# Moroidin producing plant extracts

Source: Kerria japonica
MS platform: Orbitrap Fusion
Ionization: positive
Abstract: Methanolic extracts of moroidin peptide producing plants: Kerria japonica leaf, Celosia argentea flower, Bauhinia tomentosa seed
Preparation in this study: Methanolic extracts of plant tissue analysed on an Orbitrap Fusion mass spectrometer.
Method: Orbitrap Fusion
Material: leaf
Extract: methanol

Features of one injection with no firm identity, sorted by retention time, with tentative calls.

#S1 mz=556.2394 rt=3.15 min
Big peaks: 131.0492 [C9H7O+] 137.0597 [C8H9O2+] 161.0596 [C10H9O2+] 163.0751 [C10H11O2+] 187.0754 [C12H11O2+] 311.1274 323.1260 341.1377. Mid-size peaks: 119.0495 [C8H7O+] 151.0753 [C9H11O2+] 175.0759 [C11H11O2+] 179.0692 189.0914 [C12H13O2+] 205.0847 217.0859 [C13H13O3+] 273.0757 [C15H13O5+] 291.1014 [C19H15O3+] 309.1120 329.1377 [C19H21O5+] 339.0210 339.0542. Small peaks: 85.0291 [C4H5O2+] 140.9495 179.0267 198.9648 339.0884 407.9472 546.4471.
Annotation: Tentatively COc1cc(C(OC2OC(CO)C(O)C(O)C2O)C(CO)Oc2ccc(C=CCO)cc2OC)ccc1O or a related isomer (C26H34O12, [M+NH4]+).
Candidates for C26H34O12 [M+NH4]+, with the chance of each: Citrusin A, COc1cc(C=CCO)ccc1OC(CO)C(O)c1ccc(OC2OC(CO)C(O)C(O)C2O)c(OC)c1, p=0.30; COc1ccc(C(OC2OC(CO)C(O)C(O)C2O)C(CO)Oc2ccc(C=CCO)cc2OC)cc1O, p=0.13; COc1cc(C(OC2OC(CO)C(O)C(O)C2O)C(CO)Oc2ccc(C=CCO)cc2OC)ccc1O, p=0.11; COc1cc(C(O)C(CO)Oc2ccc(C=CCOC3OC(CO)C(O)C(O)C3O)cc2OC)ccc1O, p=0.07; COc1cc(C(O)C(COC2OC(CO)C(O)C(O)C2O)Oc2ccc(C=CCO)cc2OC)ccc1O, p=0.07; not listed, p=0.32

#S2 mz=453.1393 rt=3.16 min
Big peaks: 123.0442 [C7H7O2+] 139.0390 [C7H7O3+]. Mid-size peaks: 85.0290 [C4H5O2+] 165.0546 [C9H9O3+] 291.0861 [C15H15O6+ (loss of C6H10O5)]. Small peaks: 97.0287 [C5H5O2+] 127.0392 [C6H7O3+] 145.0495 [C6H9O4+] 147.0440 [C9H7O2+] 151.0390 [C8H7O3+] 153.0543 273.0757 [C15H13O5+ (loss of C6H12O6)].
Annotation: Tentatively Catechin 7-O-glucopyranoside, OCC1OC(Oc2cc(O)c3c(c2)OC(c2ccc(O)c(O)c2)C(O)C3)C(O)C(O)C1O or a related isomer (C21H24O11, [M+H]+). Class: Flavonoids.
Candidates for C21H24O11 [M+H]+, with the chance of each: Catechin 7-O-glucopyranoside, OCC1OC(Oc2cc(O)c3c(c2)OC(c2ccc(O)c(O)c2)C(O)C3)C(O)C(O)C1O, p=0.31; Catechin-5-O-glucoside, OCC1OC(Oc2cc(O)cc3c2CC(O)C(c2ccc(O)c(O)c2)O3)C(O)C(O)C1O, p=0.17; Catechin 4'-O-glucopyranoside, OCC1OC(Oc2ccc(C3Oc4cc(O)cc(O)c4CC3O)cc2O)C(O)C(O)C1O, p=0.07; Catechin 3'-glucoside, OCC1OC(Oc2cc(C3Oc4cc(O)cc(O)c4CC3O)ccc2O)C(O)C(O)C1O, p=0.05; not listed, p=0.40

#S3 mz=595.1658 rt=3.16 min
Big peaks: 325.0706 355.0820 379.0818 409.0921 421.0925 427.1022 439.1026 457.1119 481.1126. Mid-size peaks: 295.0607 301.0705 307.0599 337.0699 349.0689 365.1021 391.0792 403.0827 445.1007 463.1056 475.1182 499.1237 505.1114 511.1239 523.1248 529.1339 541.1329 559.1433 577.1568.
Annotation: Composition C27H31O15+; not identified further.

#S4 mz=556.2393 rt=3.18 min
Big peaks: 131.0492 [C9H7O+] 137.0597 [C8H9O2+] 161.0599 [C10H9O2+] 163.0754 [C10H11O2+] 175.0755 [C11H11O2+] 179.0704 [C10H11O3+] 187.0752 [C12H11O2+] 311.1281 323.1302 341.1381. Mid-size peaks: 119.0492 [C8H7O+] 140.0681 151.0754 [C9H11O2+] 189.0913 [C12H13O2+] 205.0859 [C12H13O3+] 217.0862 [C13H13O3+] 286.1652 [C14H24NO5+] 291.1010 [C19H15O3+] 309.1112 339.0429 [C10H13NO12+•] 339.0749 531.4921. Small peaks: 91.9525 230.7589 269.2853.
Annotation: Tentatively COc1cc(C(OC2OC(CO)C(O)C(O)C2O)C(CO)Oc2ccc(C=CCO)cc2OC)ccc1O or a related isomer (C26H34O12, [M+NH4]+).
Candidates for C26H34O12 [M+NH4]+, with the chance of each: Citrusin A, COc1cc(C=CCO)ccc1OC(CO)C(O)c1ccc(OC2OC(CO)C(O)C(O)C2O)c(OC)c1, p=0.30; COc1ccc(C(OC2OC(CO)C(O)C(O)C2O)C(CO)Oc2ccc(C=CCO)cc2OC)cc1O, p=0.13; COc1cc(C(OC2OC(CO)C(O)C(O)C2O)C(CO)Oc2ccc(C=CCO)cc2OC)ccc1O, p=0.11; COc1cc(C(O)C(CO)Oc2ccc(C=CCOC3OC(CO)C(O)C(O)C3O)cc2OC)ccc1O, p=0.07; COc1cc(C(O)C(COC2OC(CO)C(O)C(O)C2O)Oc2ccc(C=CCO)cc2OC)ccc1O, p=0.07; not listed, p=0.32

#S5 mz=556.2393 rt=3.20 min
Big peaks: 131.0492 [C9H7O+] 137.0598 [C8H9O2+] 161.0596 [C10H9O2+] 163.0756 [C10H11O2+] 175.0754 [C11H11O2+] 179.0701 [C10H11O3+] 187.0752 [C12H11O2+] 311.1267 341.1383. Mid-size peaks: 85.0290 [C4H5O2+] 119.0495 [C8H7O+] 147.0434 [C9H7O2+] 151.0754 [C9H11O2+] 165.0543 [C9H9O3+] 189.0909 [C12H13O2+] 205.0860 [C12H13O3+] 217.0853 [C13H13O3+] 279.1009 [C18H15O3+] 291.1013 [C19H15O3+] 309.1141 323.1274. Small peaks: 89.8708 130.0418 163.1236 193.0880 235.0958 [C13H15O4+] 258.7737 329.1357.
Annotation: Tentatively COc1cc(C(OC2OC(CO)C(O)C(O)C2O)C(CO)Oc2ccc(C=CCO)cc2OC)ccc1O or a related isomer (C26H34O12, [M+NH4]+).
Candidates for C26H34O12 [M+NH4]+, with the chance of each: Citrusin A, COc1cc(C=CCO)ccc1OC(CO)C(O)c1ccc(OC2OC(CO)C(O)C(O)C2O)c(OC)c1, p=0.30; COc1ccc(C(OC2OC(CO)C(O)C(O)C2O)C(CO)Oc2ccc(C=CCO)cc2OC)cc1O, p=0.13; COc1cc(C(OC2OC(CO)C(O)C(O)C2O)C(CO)Oc2ccc(C=CCO)cc2OC)ccc1O, p=0.11; COc1cc(C(O)C(CO)Oc2ccc(C=CCOC3OC(CO)C(O)C(O)C3O)cc2OC)ccc1O, p=0.07; COc1cc(C(O)C(COC2OC(CO)C(O)C(O)C2O)Oc2ccc(C=CCO)cc2OC)ccc1O, p=0.07; not listed, p=0.32

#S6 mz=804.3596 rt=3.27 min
Big peaks: 73.0291 [C3H5O2+] 85.0289 [C4H5O2+] 97.0288 [C5H5O2+] 115.0392 [C5H7O3+] 145.0496 [C6H9O4+] 163.0600 [C6H11O5+] 232.1179 [C10H18NO5+] 295.1025 [C11H19O9+] 394.1709 [C16H28NO10+]. Mid-size peaks: 127.0392 [C6H7O3+] 133.0497 [C5H9O4+] 150.0760 [C5H12NO4+] 223.0599 [C11H11O5+] 241.0707 [C11H13O6+] 259.0809 [C11H15O7+] 262.1277 279.1540 411.1959 [C28H27O3+] 416.1516 [C13H26N3O12+]. Small peaks: 57.0343 61.0291 [C2H5O2+] 91.0396 142.0865 [C7H12NO2+] 188.0709 193.0492 [C10H9O4+] 277.0914 [C11H17O8+] 317.0645 411.1266.
Annotation: Ion formula probably C32H58N3O20+. Another ion of the same compound would help confirm this.

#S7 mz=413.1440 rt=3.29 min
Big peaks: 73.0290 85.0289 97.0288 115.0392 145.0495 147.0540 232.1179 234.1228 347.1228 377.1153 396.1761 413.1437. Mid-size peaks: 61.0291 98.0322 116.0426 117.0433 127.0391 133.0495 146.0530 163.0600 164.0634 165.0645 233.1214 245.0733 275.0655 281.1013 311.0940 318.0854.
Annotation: Mass differences fit C5H8O4 to 281.1013. By mass alone: 163.0600 C6H11O5+, 145.0495 C6H9O4+, 133.0495 C5H9O4+, 127.0391 C6H7O3+, 115.0392 C5H7O3+, 97.0288 C5H5O2+, 85.0289 C4H5O2+. Commonly read as 163.0600 (hexose oxonium), though other structures fit. Formula: undetermined. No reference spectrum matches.

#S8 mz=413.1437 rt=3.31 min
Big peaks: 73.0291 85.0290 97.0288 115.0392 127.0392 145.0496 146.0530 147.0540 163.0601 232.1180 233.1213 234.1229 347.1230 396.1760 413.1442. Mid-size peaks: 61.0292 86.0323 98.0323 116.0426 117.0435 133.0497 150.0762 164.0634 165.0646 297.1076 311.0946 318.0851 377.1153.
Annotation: By mass alone: 163.0601 C6H11O5+, 150.0762 C5H12NO4+, 145.0496 C6H9O4+, 133.0497 C5H9O4+, 127.0392 C6H7O3+, 115.0392 C5H7O3+, 97.0288 C5H5O2+, 85.0290 C4H5O2+. Commonly read as 163.0601 (hexose oxonium), though other structures fit. Formula: undetermined. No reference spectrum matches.

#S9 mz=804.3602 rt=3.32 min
Big peaks: 73.0291 [C3H5O2+] 85.0289 [C4H5O2+] 97.0288 [C5H5O2+] 115.0392 [C5H7O3+] 145.0496 [C6H9O4+] 163.0601 [C6H11O5+] 232.1179 [C10H18NO5+] 295.1023 [C11H19O9+] 394.1707 [C16H28NO10+]. Mid-size peaks: 127.0391 [C6H7O3+] 133.0496 [C5H9O4+] 150.0760 [C5H12NO4+] 223.0601 [C11H11O5+] 241.0706 [C11H13O6+] 259.0813 [C11H15O7+] 262.1288 [C11H20NO6+] 279.1550 [C11H23N2O6+] 411.1966. Small peaks: 57.0343 [C3H5O+] 61.0291 [C2H5O2+] 69.0342 [C4H5O+] 91.0394 [C3H7O3+] 109.0288 132.0658 [C5H10NO3+] 142.0859 [C7H12NO2+].
Annotation: Likely formula C16H27NO10 ([2M+NH4]+, ion C32H58N3O20+). Class: Organooxygen compounds. Another ion of the same compound would help confirm this.

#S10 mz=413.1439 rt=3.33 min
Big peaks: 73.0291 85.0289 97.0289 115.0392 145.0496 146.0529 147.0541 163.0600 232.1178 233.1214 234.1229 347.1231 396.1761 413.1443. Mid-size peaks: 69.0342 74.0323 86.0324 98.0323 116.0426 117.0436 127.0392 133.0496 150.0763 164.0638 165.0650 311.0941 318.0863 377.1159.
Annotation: By mass alone: 163.0600 C6H11O5+, 150.0763 C5H12NO4+, 145.0496 C6H9O4+, 133.0496 C5H9O4+, 127.0392 C6H7O3+, 115.0392 C5H7O3+, 97.0289 C5H5O2+, 85.0289 C4H5O2+. Commonly read as 163.0600 (hexose oxonium), though other structures fit. Formula: undetermined. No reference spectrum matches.

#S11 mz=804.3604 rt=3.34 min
Big peaks: 73.0290 [C3H5O2+] 85.0290 [C4H5O2+] 97.0287 [C5H5O2+] 115.0392 [C5H7O3+] 145.0495 [C6H9O4+] 163.0600 [C6H11O5+] 232.1180 [C10H18NO5+] 295.1029 [C11H19O9+] 394.1708 [C16H28NO10+]. Mid-size peaks: 127.0394 [C6H7O3+] 133.0498 [C5H9O4+] 150.0759 [C5H12NO4+] 223.0600 [C11H11O5+] 241.0703 [C11H13O6+] 262.1284 [C11H20NO6+] 279.1550 [C11H23N2O6+] 411.1272 411.1985 416.1523 745.6433. Small peaks: 57.0343 [C3H5O+] 58.9092 61.0290 [C2H5O2+] 69.0341 [C4H5O+] 142.0862 [C7H12NO2+] 259.0816 [C11H15O7+] 394.1203.
Annotation: Likely formula C16H27NO10 ([2M+NH4]+, ion C32H58N3O20+). Class: Organooxygen compounds. Another ion of the same compound would help confirm this.

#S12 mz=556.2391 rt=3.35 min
Big peaks: 131.0493 [C9H7O+] 137.0597 [C8H9O2+] 161.0597 [C10H9O2+] 163.0754 [C10H11O2+] 175.0754 [C11H11O2+] 179.0705 [C10H11O3+] 187.0753 [C12H11O2+] 311.1277 341.1386. Mid-size peaks: 119.0494 [C8H7O+] 151.0755 [C9H11O2+] 163.1229 165.0547 [C9H9O3+] 189.0910 [C12H13O2+] 205.0858 [C12H13O3+] 217.0858 [C13H13O3+] 235.0961 [C13H15O4+] 279.1012 [C18H15O3+] 291.1019 [C19H15O3+] 309.1127 323.1285 329.1382 [C19H21O5+]. Small peaks: 85.0288 [C4H5O2+] 133.0285 [C8H5O2+] 145.0492 [C6H9O4+] 147.0440 [C9H7O2+] 149.0596 [C9H9O2+] 193.0858 [C11H13O3+].
Annotation: Tentatively COc1cc(C(OC2OC(CO)C(O)C(O)C2O)C(CO)Oc2ccc(C=CCO)cc2OC)ccc1O or a related isomer (C26H34O12, [M+NH4]+).
Candidates for C26H34O12 [M+NH4]+, with the chance of each: Citrusin A, COc1cc(C=CCO)ccc1OC(CO)C(O)c1ccc(OC2OC(CO)C(O)C(O)C2O)c(OC)c1, p=0.30; COc1ccc(C(OC2OC(CO)C(O)C(O)C2O)C(CO)Oc2ccc(C=CCO)cc2OC)cc1O, p=0.13; COc1cc(C(OC2OC(CO)C(O)C(O)C2O)C(CO)Oc2ccc(C=CCO)cc2OC)ccc1O, p=0.11; COc1cc(C(O)C(CO)Oc2ccc(C=CCOC3OC(CO)C(O)C(O)C3O)cc2OC)ccc1O, p=0.07; COc1cc(C(O)C(COC2OC(CO)C(O)C(O)C2O)Oc2ccc(C=CCO)cc2OC)ccc1O, p=0.07; not listed, p=0.32

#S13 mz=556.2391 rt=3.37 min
Big peaks: 131.0493 [C9H7O+] 137.0597 [C8H9O2+] 161.0597 [C10H9O2+] 163.0753 [C10H11O2+] 175.0755 [C11H11O2+] 179.0702 [C10H11O3+] 311.1273 341.1378. Mid-size peaks: 119.0494 [C8H7O+] 147.0443 [C9H7O2+] 151.0754 [C9H11O2+] 187.0752 [C12H11O2+] 189.0911 [C12H13O2+] 205.0858 [C12H13O3+] 217.0860 [C13H13O3+] 235.0968 [C13H15O4+] 279.1014 [C18H15O3+] 291.1013 [C19H15O3+] 309.1115 323.1272. Small peaks: 85.0289 [C4H5O2+] 127.0389 [C6H7O3+] 149.0594 [C9H9O2+] 162.0673 165.0545 [C9H9O3+] 193.0869 [C11H13O3+] 296.1036 329.1370.
Annotation: Tentatively COc1cc(C(OC2OC(CO)C(O)C(O)C2O)C(CO)Oc2ccc(C=CCO)cc2OC)ccc1O or a related isomer (C26H34O12, [M+NH4]+).
Candidates for C26H34O12 [M+NH4]+, with the chance of each: Citrusin A, COc1cc(C=CCO)ccc1OC(CO)C(O)c1ccc(OC2OC(CO)C(O)C(O)C2O)c(OC)c1, p=0.30; COc1ccc(C(OC2OC(CO)C(O)C(O)C2O)C(CO)Oc2ccc(C=CCO)cc2OC)cc1O, p=0.13; COc1cc(C(OC2OC(CO)C(O)C(O)C2O)C(CO)Oc2ccc(C=CCO)cc2OC)ccc1O, p=0.11; COc1cc(C(O)C(CO)Oc2ccc(C=CCOC3OC(CO)C(O)C(O)C3O)cc2OC)ccc1O, p=0.07; COc1cc(C(O)C(COC2OC(CO)C(O)C(O)C2O)Oc2ccc(C=CCO)cc2OC)ccc1O, p=0.07; not listed, p=0.32

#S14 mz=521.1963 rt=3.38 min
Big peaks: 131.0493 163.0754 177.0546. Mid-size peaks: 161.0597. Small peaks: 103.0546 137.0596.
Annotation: Candidate ion formulas, none certain: C33H29O6+, score 0.73; C21H33N2O13+, score 0.09. If right, neutral C33H28O6, [M+H]+. Assuming C33H29O6+: peaks explained: 177.0546 C10H9O3+, 163.0754 C10H11O2+, 161.0597 C10H9O2+, 131.0493 C9H7O+. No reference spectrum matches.

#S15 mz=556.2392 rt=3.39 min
Big peaks: 131.0493 [C9H7O+] 137.0598 [C8H9O2+] 161.0598 [C10H9O2+] 163.0753 [C10H11O2+] 175.0754 [C11H11O2+] 179.0704 [C10H11O3+] 311.1279 341.1390. Mid-size peaks: 85.0289 [C4H5O2+] 119.0495 [C8H7O+] 147.0441 [C9H7O2+] 151.0756 [C9H11O2+] 165.0547 [C9H9O3+] 187.0756 [C12H11O2+] 189.0910 [C12H13O2+] 205.0856 [C12H13O3+] 217.0860 [C13H13O3+] 279.1006 291.1013 [C19H15O3+] 309.1125 323.1276. Small peaks: 105.0338 [C7H5O+] 133.0649 [C9H9O+] 145.0496 [C6H9O4+] 149.0596 [C9H9O2+] 193.0861 [C11H13O3+] 235.0960 [C13H15O4+] 329.1375.
Annotation: Tentatively COc1cc(C(OC2OC(CO)C(O)C(O)C2O)C(CO)Oc2ccc(C=CCO)cc2OC)ccc1O or a related isomer (C26H34O12, [M+NH4]+).
Candidates for C26H34O12 [M+NH4]+, with the chance of each: Citrusin A, COc1cc(C=CCO)ccc1OC(CO)C(O)c1ccc(OC2OC(CO)C(O)C(O)C2O)c(OC)c1, p=0.30; COc1ccc(C(OC2OC(CO)C(O)C(O)C2O)C(CO)Oc2ccc(C=CCO)cc2OC)cc1O, p=0.13; COc1cc(C(OC2OC(CO)C(O)C(O)C2O)C(CO)Oc2ccc(C=CCO)cc2OC)ccc1O, p=0.11; COc1cc(C(O)C(CO)Oc2ccc(C=CCOC3OC(CO)C(O)C(O)C3O)cc2OC)ccc1O, p=0.07; COc1cc(C(O)C(COC2OC(CO)C(O)C(O)C2O)Oc2ccc(C=CCO)cc2OC)ccc1O, p=0.07; not listed, p=0.32

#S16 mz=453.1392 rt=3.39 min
Big peaks: 123.0443 [C7H7O2+] 139.0390 [C7H7O3+]. Mid-size peaks: 165.0547 [C9H9O3+] 273.0757 [C15H13O5+ (loss of C6H12O6)] 291.0863 [C15H15O6+ (loss of C6H10O5)] 453.1375 [C21H25O11+ (precursor)]. Small peaks: 85.0290 [C4H5O2+] 147.0442 [C9H7O2+] 151.0393.
Annotation: Tentatively Catechin 7-O-glucopyranoside, OCC1OC(Oc2cc(O)c3c(c2)OC(c2ccc(O)c(O)c2)C(O)C3)C(O)C(O)C1O or a related isomer (C21H24O11, [M+H]+).
Candidates for C21H24O11 [M+H]+, with the chance of each: Catechin 7-O-glucopyranoside, OCC1OC(Oc2cc(O)c3c(c2)OC(c2ccc(O)c(O)c2)C(O)C3)C(O)C(O)C1O, p=0.31; Catechin-5-O-glucoside, OCC1OC(Oc2cc(O)cc3c2CC(O)C(c2ccc(O)c(O)c2)O3)C(O)C(O)C1O, p=0.17; Catechin 4'-O-glucopyranoside, OCC1OC(Oc2ccc(C3Oc4cc(O)cc(O)c4CC3O)cc2O)C(O)C(O)C1O, p=0.07; Catechin 3'-glucoside, OCC1OC(Oc2cc(C3Oc4cc(O)cc(O)c4CC3O)ccc2O)C(O)C(O)C1O, p=0.05; not listed, p=0.40

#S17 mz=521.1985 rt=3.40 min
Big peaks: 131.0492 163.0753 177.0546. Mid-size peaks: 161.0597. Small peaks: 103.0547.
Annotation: Candidate ion formulas, none certain: C21H33N2O13+, score 0.20; C24H34NaO11+, score 0.10. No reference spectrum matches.

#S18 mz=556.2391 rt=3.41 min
Big peaks: 131.0493 [C9H7O+] 137.0598 [C8H9O2+] 161.0597 [C10H9O2+] 163.0753 [C10H11O2+] 175.0751 [C11H11O2+] 179.0703 [C10H11O3+] 187.0753 [C12H11O2+] 311.1278 341.1386. Mid-size peaks: 119.0495 [C8H7O+] 147.0444 [C9H7O2+] 151.0755 [C9H11O2+] 189.0911 [C12H13O2+] 193.0862 [C11H13O3+] 205.0856 [C12H13O3+] 217.0858 [C13H13O3+] 279.1007 291.1019 [C19H15O3+] 309.1132 323.1276 329.1372. Small peaks: 85.0289 [C4H5O2+] 105.0338 [C7H5O+] 133.0287 [C8H5O2+] 133.0648 [C9H9O+] 149.0598 [C9H9O2+] 165.0547 [C9H9O3+] 235.0967 [C13H15O4+].
Annotation: Tentatively COc1cc(C(OC2OC(CO)C(O)C(O)C2O)C(CO)Oc2ccc(C=CCO)cc2OC)ccc1O or a related isomer (C26H34O12, [M+NH4]+).
Candidates for C26H34O12 [M+NH4]+, with the chance of each: Citrusin A, COc1cc(C=CCO)ccc1OC(CO)C(O)c1ccc(OC2OC(CO)C(O)C(O)C2O)c(OC)c1, p=0.30; COc1ccc(C(OC2OC(CO)C(O)C(O)C2O)C(CO)Oc2ccc(C=CCO)cc2OC)cc1O, p=0.13; COc1cc(C(OC2OC(CO)C(O)C(O)C2O)C(CO)Oc2ccc(C=CCO)cc2OC)ccc1O, p=0.11; COc1cc(C(O)C(CO)Oc2ccc(C=CCOC3OC(CO)C(O)C(O)C3O)cc2OC)ccc1O, p=0.07; COc1cc(C(O)C(COC2OC(CO)C(O)C(O)C2O)Oc2ccc(C=CCO)cc2OC)ccc1O, p=0.07; not listed, p=0.32

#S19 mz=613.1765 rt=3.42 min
Big peaks: 121.0287 [C7H5O2+] 163.0390 [C9H7O3+] 339.0728 457.1130. Mid-size peaks: 247.0603 [C13H11O5+] 259.0596 [C14H11O5+] 261.0394 [C13H9O6+] 285.0393 [C15H9O6+] 291.0505 [C14H11O7+] 321.0608 [C15H13O8+] 325.0707 [C18H13O6+] 327.0484 337.0693 345.0610 [C17H13O8+] 355.0816 [C19H15O7+] 363.0713 [C17H15O9+] 379.0799 391.0808 393.0819 [C18H17O10+] 405.0815 [C19H17O10+] 409.0923 423.0915 [C19H19O11+ (loss of C8H14O5)] 427.1032 439.1017 441.1044 [C19H21O12+ (loss of C8H12O4)] 463.1034 [C25H19O9+ (loss of C2H14O7)] 475.1233 [C23H23O11+ (loss of C4H10O5)] 511.1241 [C26H23O11+ (loss of CH10O5)].
Annotation: Tentatively O=C(CC(=O)c1c(O)c(C2OC(CO)C(O)C(O)C2O)c(O)c(C2OC(CO)C(O)C(O)C2O)c1O)c1ccc(O)cc1 or a related isomer (C27H32O16, [M+H]+).
Candidates for C27H32O16 [M+H]+, with the chance of each: O=C(CC(=O)c1c(O)c(C2OC(CO)C(O)C(O)C2O)c(O)c(C2OC(CO)C(O)C(O)C2O)c1O)c1ccc(O)cc1, p=0.41; O=C1CC(O)(c2ccc(O)cc2)Oc2c1c(O)c(C1OC(CO)C(O)C(O)C1O)c(O)c2C1OC(CO)C(O)C(O)C1O, p=0.14; not listed, p=0.45
